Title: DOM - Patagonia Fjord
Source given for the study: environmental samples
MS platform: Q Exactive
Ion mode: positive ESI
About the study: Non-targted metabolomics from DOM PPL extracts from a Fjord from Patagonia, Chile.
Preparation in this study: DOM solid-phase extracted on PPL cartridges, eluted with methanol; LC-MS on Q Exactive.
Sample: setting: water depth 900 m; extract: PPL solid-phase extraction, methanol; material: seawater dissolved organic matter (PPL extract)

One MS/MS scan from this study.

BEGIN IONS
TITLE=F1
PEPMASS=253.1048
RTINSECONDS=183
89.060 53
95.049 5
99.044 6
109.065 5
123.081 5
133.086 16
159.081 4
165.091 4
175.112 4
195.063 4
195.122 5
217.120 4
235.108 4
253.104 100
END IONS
Best ion formula, uncertain: C11H18NaO5+. The call may need more than this one scan. (p = 0.68).
Annotated peaks: 253.104 precursor; 195.063 C8H12NaO4+ (loss of C3H6O); 165.091 C10H13O2+ (loss of CH5NaO3); 159.081 C11H11O+ (loss of H7NaO4); 109.065 C7H9O+ (loss of C4H9NaO4); 99.044 C5H7O2+ (loss of C6H11NaO3); 95.049 C6H7O+ (loss of C5H11NaO4); 89.060 C4H9O2+ (loss of C7H9NaO3)
